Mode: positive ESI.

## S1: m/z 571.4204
s (over 33%) | 313.2372 [C18H33O4+] 183.1016 [C10H15O3+] 129.0546 [C6H9O3+] 111.0439 [C6H7O2+]
m (8 to 33%) | 201.1123 [C10H17O4+] 147.0656 [C6H11O4+] 128.9525 101.0598 [C5H9O2+]
w (up to 8%) | 546.2217 514.1167 283.9822 232.7478 202.7869 177.1116 144.8127 124.1659
Result: Best ion formula, uncertain: C32H59O8+. Another ion of the same compound would help confirm this. Confidence 0.55. It comes off at 33.4 min.

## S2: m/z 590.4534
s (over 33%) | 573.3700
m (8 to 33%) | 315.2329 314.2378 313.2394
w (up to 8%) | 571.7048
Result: Best ion formula, uncertain: C32H62NO8+. What was isolated is the M+2 isotope of that ion. It comes off at 33.4 min.

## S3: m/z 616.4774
s (over 33%) | 313.2372 [C18H33O4+] 183.1016 [C10H15O3+]
m (8 to 33%) | 334.2357 201.1123 [C10H17O4+] 147.0649 [C6H11O4+] 129.0547 [C6H9O3+] 111.0440 [C6H7O2+]
w (up to 8%) | 567.2849 542.2476 511.1627 485.6750 466.5564 301.0634 178.0121 140.1612 128.9538 126.0836 105.1255 101.0594 [C5H9O2+]
Result: Ion C34H66NO8+, likely [M+NH4]+ of C34H62O8; structure open. Confidence 0.84. It comes off at 33.3 min.

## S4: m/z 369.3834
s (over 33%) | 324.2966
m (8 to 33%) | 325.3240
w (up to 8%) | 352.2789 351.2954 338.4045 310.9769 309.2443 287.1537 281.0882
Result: Best ion formula, uncertain: C23H49N2O+. It comes off at 32.2 min.

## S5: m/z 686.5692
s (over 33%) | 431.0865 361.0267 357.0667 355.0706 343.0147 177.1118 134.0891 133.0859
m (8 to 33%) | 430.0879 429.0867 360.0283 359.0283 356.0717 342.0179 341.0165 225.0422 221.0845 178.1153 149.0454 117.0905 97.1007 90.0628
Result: Best ion formula, uncertain: C36H78NO10+. What was isolated is the M+2 isotope of that ion. It comes off at 33.2 min.

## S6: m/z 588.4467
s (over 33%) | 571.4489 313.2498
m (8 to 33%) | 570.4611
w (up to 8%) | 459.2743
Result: The ion is C32H62NO8+. This scan alone may not settle the call. It comes off at 33.2 min.

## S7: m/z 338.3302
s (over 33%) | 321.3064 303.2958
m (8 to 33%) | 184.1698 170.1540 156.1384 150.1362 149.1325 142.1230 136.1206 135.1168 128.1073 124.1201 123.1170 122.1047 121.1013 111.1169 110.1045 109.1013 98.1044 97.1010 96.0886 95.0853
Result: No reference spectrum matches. No formula scored well. Fragments with one fitting formula: 135.1168 C10H15+, 128.1073 C7H14NO+, 123.1170 C9H15+, 121.1013 C9H13+, 111.1169 C8H15+, 109.1013 C8H13+, 97.1010 C7H13+, 95.0853 C7H11+. It comes off at 32.1 min.

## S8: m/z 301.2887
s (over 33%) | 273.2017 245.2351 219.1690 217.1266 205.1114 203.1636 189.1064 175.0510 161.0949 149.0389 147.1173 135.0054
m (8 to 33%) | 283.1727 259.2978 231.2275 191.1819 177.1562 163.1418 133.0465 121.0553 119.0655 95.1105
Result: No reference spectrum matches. No formula scored well. Fragments with one fitting formula: 147.1173 C11H15+. It comes off at 32.0 min.

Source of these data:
Organism: Homo sapiens
MS platform: LTQ Orbitrap Velos
This injection: material: Calu-3 2B4 cells; time: 12 hours; method: lipidomics, positive mode; treatment: icMERS-CoV infection
Project: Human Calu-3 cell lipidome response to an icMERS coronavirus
